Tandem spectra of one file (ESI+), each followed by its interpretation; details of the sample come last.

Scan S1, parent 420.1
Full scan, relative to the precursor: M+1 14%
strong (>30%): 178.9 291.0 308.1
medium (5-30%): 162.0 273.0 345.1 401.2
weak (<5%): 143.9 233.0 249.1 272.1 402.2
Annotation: Best ion formula, uncertain: C15H22N3O9S+. This spectrum alone may not be enough to confirm it. Eluted at 25.8 min. Collision energy 35.

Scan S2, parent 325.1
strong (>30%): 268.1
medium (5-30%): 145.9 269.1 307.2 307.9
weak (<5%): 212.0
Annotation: Best ion formula, uncertain: C15H21N2O6+. This spectrum alone may not be enough to confirm it. Eluted at 26.2 min. Collision energy 35.

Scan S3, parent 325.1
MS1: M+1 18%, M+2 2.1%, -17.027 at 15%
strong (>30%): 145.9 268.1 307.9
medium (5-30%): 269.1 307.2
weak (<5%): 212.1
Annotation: Best ion formula, uncertain: C15H21N2O6+. This spectrum alone may not be enough to confirm it. Eluted at 26.7 min. Collision energy 35.

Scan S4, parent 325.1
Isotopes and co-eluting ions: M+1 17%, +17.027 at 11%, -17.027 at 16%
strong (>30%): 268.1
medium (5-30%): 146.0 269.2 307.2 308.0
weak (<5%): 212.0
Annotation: Best ion formula, uncertain: C15H21N2O6+. This spectrum alone may not be enough to confirm it. Eluted at 26.7 min. Collision energy 35.

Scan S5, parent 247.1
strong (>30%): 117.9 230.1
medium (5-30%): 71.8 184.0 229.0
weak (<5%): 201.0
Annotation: Best ion formula, uncertain: C10H19N2O5+. This spectrum alone may not be enough to confirm it. Eluted at 27.4 min. Collision energy 35.

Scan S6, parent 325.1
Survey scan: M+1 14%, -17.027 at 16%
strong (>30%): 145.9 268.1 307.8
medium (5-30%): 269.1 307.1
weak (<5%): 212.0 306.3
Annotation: Best ion formula, uncertain: C15H21N2O6+. This spectrum alone may not be enough to confirm it. Eluted at 27.4 min. Collision energy 35.

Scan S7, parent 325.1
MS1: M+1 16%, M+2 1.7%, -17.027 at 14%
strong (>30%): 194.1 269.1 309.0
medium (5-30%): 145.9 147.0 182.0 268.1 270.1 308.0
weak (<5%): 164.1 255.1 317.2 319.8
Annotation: Best ion formula, uncertain: C15H21N2O6+. This spectrum alone may not be enough to confirm it. Eluted at 27.5 min. Collision energy 35.

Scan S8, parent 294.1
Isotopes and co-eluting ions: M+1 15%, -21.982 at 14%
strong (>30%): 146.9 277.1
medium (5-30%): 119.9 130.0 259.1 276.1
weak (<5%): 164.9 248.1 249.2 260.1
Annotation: Best ion formula, uncertain: C14H20N3O4+. This spectrum alone may not be enough to confirm it. Eluted at 27.7 min. Collision energy 35.

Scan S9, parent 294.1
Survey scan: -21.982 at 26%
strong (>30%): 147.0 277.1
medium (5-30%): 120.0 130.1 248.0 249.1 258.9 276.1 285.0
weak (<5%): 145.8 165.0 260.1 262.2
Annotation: Best ion formula, uncertain: C14H20N3O4+. This spectrum alone may not be enough to confirm it. Eluted at 27.8 min. Collision energy 35.

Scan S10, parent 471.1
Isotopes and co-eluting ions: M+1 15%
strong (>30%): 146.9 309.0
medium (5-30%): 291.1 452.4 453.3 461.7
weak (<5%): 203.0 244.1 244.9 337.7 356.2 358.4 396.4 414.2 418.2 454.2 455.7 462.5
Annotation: Best ion formula, uncertain: C19H28NaO12+. This spectrum alone may not be enough to confirm it. Eluted at 27.9 min. Collision energy 35.

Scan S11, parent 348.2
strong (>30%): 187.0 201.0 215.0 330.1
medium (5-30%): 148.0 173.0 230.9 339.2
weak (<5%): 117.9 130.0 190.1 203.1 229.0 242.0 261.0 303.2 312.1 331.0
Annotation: Best ion formula, uncertain: C14H26N3O7+. This spectrum alone may not be enough to confirm it. Eluted at 27.9 min. Collision energy 35.

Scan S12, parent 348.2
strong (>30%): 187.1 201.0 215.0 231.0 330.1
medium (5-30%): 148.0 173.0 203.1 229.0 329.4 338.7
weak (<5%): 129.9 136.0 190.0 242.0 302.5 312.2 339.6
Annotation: Best ion formula, uncertain: C14H26N3O7+. This spectrum alone may not be enough to confirm it. Eluted at 28.0 min. Collision energy 35.

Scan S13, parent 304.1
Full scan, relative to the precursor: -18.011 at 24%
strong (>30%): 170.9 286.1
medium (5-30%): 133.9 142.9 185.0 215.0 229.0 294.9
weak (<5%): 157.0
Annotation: Best ion formula, uncertain: C12H22N3O6+. This spectrum alone may not be enough to confirm it. Eluted at 28.0 min. Collision energy 35.

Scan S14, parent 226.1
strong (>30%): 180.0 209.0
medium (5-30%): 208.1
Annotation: Best ion formula, uncertain: C10H12NO5+. This spectrum alone may not be enough to confirm it. Eluted at 28.1 min. Collision energy 35.

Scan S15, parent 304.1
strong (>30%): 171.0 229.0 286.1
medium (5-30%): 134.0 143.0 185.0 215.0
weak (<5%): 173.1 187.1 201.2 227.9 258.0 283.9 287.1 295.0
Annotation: Best ion formula, uncertain: C12H22N3O6+. This spectrum alone may not be enough to confirm it. Eluted at 28.2 min. Collision energy 35.

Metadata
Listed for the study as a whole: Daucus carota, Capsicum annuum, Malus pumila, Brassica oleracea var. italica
Mass spectrometer: LTQ-FT (Thermo Fisher Scientific)
Sample metadata: tissue: stalk and floret; isolate: KDRI2022_SE62_KP002; organism: Brassica oleracea var. italica
Title: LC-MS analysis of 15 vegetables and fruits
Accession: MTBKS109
